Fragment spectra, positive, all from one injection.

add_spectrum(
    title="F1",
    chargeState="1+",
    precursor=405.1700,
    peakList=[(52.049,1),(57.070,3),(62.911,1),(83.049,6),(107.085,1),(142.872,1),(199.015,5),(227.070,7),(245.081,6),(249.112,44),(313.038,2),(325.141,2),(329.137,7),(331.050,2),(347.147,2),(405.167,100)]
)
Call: Fragments with one fitting formula: 83.049 C5H7O+, 57.070 C4H9+. Observed at 12.4 min.

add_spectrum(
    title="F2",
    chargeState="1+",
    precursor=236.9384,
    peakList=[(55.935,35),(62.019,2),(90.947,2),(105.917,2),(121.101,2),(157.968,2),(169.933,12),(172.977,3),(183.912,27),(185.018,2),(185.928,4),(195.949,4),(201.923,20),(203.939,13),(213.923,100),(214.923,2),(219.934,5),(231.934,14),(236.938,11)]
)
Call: Likely inorganic or metal-containing ion. Estimated probability 0.80. Observed at 12.4 min.

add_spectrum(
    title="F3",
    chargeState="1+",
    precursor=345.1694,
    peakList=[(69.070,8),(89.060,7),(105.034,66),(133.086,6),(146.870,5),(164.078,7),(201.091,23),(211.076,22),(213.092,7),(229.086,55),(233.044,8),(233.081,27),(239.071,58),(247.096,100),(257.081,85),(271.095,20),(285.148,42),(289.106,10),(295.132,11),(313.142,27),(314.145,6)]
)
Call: Likely formula C20H24O5 ([M+H]+, ion C20H25O5+). Estimated probability 0.78. Observed at 12.4 min.
Assigned peaks: 313.142: C19H21O4+ (CH4O lost) | 295.132: C19H19O3+ (CH6O2 lost) | 289.106: C16H17O5+ (C4H8 lost) | 285.148: C18H21O3+ (C2H4O2 lost) | 257.081: C15H13O4+ (C5H12O lost) | 247.096: C14H15O4+ (C6H10O lost) | 233.081: C13H13O4+ | 233.044: C12H9O5+ | 229.086: C14H13O3+ | 213.092: C14H13O2+ | 211.076: C14H11O2+ | 201.091: C13H13O2+ | 105.034: C7H5O+ | 69.070: C5H9+

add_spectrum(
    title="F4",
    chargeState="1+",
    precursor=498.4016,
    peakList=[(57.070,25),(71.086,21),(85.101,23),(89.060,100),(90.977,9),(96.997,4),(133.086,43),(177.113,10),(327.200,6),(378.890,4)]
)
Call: [M+NH4]+ of C25H52O8; a weak lead is CCCCCCCCCCCOCCOCCOCCOCCOCCOCCOCCO or something close to it. Estimated probability 0.70. Observed at 12.4 min.
Candidates for C25H52O8 [M+NH4]+, with the chance of each: CCCCCCCCCCCOCCOCCOCCOCCOCCOCCOCCO, p=0.70 | none of these, p=0.30
Assigned peaks: 177.113: C8H17O4+ | 133.086: C6H13O3+ | 89.060: C4H9O2+ | 85.101: C6H13+ | 71.086: C5H11+ | 57.070: C4H9+

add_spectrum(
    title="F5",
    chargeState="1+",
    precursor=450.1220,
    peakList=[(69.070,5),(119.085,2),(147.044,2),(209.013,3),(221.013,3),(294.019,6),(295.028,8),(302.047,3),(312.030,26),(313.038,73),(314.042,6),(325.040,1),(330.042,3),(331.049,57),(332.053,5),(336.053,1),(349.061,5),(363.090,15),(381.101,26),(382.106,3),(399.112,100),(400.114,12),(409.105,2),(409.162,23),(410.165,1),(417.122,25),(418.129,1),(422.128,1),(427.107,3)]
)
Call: Formula candidates: C21H24NO8S+ (89% of fragment height). If C21H24NO8S+: fragments: 381.101 C18H21O7S+, 363.090 C18H19O6S+, 331.049 C13H15O8S+, 313.038 C13H13O7S+, 295.028 C13H11O6S+, 69.070 C5H9+. Observed at 12.4 min.

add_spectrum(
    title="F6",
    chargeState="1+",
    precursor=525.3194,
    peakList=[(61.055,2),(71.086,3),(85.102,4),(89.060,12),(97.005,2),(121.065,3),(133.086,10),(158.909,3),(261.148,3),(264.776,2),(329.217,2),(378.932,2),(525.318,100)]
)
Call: Tentative composition C30H46NaO6+. Estimated probability 0.66. Observed at 12.4 min.
Assigned peaks: 525.318: precursor | 261.148: C16H21O3+ | 121.065: C8H9O+ | 85.102: C6H13+ | 71.086: C5H11+

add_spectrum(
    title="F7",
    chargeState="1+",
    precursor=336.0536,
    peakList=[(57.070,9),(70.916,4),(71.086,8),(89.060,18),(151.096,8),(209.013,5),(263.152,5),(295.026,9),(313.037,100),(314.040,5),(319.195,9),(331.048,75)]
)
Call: Fragments with one fitting formula: 89.060 C4H9O2+, 71.086 C5H11+, 57.070 C4H9+. Commonly read as 89.060 (polyethylene glycol unit), though other structures fit. Observed at 12.4 min.

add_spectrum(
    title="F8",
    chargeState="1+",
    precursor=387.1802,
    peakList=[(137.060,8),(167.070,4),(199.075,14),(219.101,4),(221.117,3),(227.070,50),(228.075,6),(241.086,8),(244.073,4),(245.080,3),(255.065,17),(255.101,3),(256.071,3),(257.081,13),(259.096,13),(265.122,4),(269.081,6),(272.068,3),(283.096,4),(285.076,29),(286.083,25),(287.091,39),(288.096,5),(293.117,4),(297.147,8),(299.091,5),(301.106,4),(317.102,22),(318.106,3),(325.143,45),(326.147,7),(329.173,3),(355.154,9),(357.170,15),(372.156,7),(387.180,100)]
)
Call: [M+H]+ of C22H26O6; a weak lead is (+)Gomisin-M2, COc1cc2c(c(OC)c1OC)-c1c(cc3c(c1O)OCO3)CC(C)C(C)C2 or something close to it. Estimated probability 0.52. Observed at 12.4 min.
Candidates for C22H26O6 [M+H]+, with the chance of each: Gomisin L2, COc1c(O)cc2c(c1OC)-c1c(cc3c(c1OC)OCO3)CC(C)C(C)C2, p=0.18 | (+)Gomisin-M2, COc1cc2c(c(OC)c1OC)-c1c(cc3c(c1O)OCO3)CC(C)C(C)C2, p=0.10 | Schisanhenol B, COc1cc2c(c(O)c1OC)-c1c(cc3c(c1OC)OCO3)CC(C)C(C)C2, p=0.08 | none of these, p=0.64
Assigned peaks: 387.180: precursor | 372.156: C21H24O6+• | 357.170: C21H25O5+ (CH2O lost) | 355.154: C21H23O5+ (CH4O lost) | 329.173: C20H25O4+ (C2H2O2 lost) | 325.143: C20H21O4+ (C2H6O2 lost) | 317.102: C17H17O6+ (C5H10 lost) | 301.106: C17H17O5+ (C5H10O lost) | 299.091: C17H15O5+ (C5H12O lost) | 293.117: C19H17O3+ (C3H10O3 lost) | 287.091: C16H15O5+ | 286.083: C16H14O5+• | 285.076: C16H13O5+ | 283.096: C17H15O4+ | 269.081: C16H13O4+ | 265.122: C18H17O2+ | 259.096: C15H15O4+ | 257.081: C15H13O4+ | 255.101: C16H15O3+ | 255.065: C15H11O4+ | 245.080: C14H13O4+ | 241.086: C15H13O3+ | 227.070: C14H11O3+ | 221.117: C13H17O3+ | 219.101: C13H15O3+ | 199.075: C13H11O2+ | 167.070: C9H11O3+ | 137.060: C8H9O2+

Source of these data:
Mass spectrometer: Q-Exactive plus
Study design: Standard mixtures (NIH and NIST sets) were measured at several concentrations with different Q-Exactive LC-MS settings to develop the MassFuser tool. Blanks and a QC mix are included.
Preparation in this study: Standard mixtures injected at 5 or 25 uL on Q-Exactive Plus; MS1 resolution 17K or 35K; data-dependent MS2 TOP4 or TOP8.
Dose: concentration level 1
Material: NIH standard mixture
Method: MS1 resolution 17K, TOP8
Run type: standard
Dataset: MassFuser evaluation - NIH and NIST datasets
